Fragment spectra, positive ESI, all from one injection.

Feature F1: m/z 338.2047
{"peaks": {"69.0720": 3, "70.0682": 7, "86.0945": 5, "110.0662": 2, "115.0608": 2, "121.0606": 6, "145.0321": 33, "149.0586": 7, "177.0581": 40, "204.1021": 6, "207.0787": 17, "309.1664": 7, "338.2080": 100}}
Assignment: Ion formula C15H29N3NaO4+; adduct and structure open. This ion alone may not settle the call. Eluted at 14.1 min.

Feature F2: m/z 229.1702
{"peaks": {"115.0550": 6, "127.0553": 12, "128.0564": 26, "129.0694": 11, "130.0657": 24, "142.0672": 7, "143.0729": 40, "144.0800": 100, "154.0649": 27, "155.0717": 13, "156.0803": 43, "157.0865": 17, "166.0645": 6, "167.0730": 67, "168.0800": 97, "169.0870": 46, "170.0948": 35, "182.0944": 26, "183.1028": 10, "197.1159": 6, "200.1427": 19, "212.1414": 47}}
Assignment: Tentative composition C15H21N2+. This ion alone may not settle the call. Eluted at 14.2 min.

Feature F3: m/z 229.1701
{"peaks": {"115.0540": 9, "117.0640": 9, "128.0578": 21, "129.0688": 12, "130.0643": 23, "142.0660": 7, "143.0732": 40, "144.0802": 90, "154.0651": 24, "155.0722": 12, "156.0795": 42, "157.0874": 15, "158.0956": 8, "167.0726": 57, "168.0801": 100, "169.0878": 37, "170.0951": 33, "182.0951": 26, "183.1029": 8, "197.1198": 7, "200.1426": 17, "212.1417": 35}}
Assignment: Ion formula C15H21N2+; adduct and structure open. This ion alone may not settle the call. Eluted at 14.2 min.

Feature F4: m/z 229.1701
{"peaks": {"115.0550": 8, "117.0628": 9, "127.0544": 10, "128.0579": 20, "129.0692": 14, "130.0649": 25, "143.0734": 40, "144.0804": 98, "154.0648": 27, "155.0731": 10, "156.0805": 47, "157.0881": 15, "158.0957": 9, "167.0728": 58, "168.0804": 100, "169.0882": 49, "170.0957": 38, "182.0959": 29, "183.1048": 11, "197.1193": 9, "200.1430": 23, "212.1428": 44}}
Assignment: Ion formula C15H21N2+; adduct and structure open. Estimated probability 1.00. Eluted at 14.2 min.

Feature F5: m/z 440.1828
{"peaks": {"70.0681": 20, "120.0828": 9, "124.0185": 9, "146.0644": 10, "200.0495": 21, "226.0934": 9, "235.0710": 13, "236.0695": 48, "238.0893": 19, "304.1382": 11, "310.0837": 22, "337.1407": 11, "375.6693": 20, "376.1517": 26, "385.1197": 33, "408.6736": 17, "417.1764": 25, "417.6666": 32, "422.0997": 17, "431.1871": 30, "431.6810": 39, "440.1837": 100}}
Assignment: Unassigned. Eluted at 14.2 min.

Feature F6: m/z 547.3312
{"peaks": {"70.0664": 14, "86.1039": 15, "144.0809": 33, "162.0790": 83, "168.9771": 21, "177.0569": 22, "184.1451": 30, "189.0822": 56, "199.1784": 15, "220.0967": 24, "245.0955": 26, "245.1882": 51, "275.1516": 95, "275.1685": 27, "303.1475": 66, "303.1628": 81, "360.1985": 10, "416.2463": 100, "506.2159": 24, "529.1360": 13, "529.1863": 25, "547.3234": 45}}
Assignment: Small ions: 144.0809 C10H10N+, 70.0664 C4H8N+. Eluted at 14.1 min.

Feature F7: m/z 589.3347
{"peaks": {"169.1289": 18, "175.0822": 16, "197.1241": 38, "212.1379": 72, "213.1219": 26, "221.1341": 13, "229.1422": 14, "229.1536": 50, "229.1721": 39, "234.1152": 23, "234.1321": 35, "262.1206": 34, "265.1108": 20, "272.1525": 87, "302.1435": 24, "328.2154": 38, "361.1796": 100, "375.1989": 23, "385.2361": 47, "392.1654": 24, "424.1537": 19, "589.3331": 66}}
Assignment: No confident match or formula. Eluted at 14.2 min.

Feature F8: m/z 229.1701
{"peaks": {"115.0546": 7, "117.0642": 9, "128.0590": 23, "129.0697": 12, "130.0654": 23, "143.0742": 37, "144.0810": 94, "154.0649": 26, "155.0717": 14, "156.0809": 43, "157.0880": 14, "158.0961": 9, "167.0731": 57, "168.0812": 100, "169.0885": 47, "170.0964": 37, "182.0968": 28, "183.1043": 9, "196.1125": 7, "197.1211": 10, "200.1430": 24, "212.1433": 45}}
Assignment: Mass differences fit NH3 to 212.1433, C3H9N to 170.0964. Assigned ions: 212.1433 C15H18N+, 144.0810 C10H10N+. C15H21N2+; most likely C15H20N2 as [M+H]+. No structure assigned. Estimated probability 0.99. Eluted at 14.2 min.

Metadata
Source given for the study: vinegar
Acquired on: Agilent 5977B,  TripleTOF5600
This injection: material: commercial vinegar
Data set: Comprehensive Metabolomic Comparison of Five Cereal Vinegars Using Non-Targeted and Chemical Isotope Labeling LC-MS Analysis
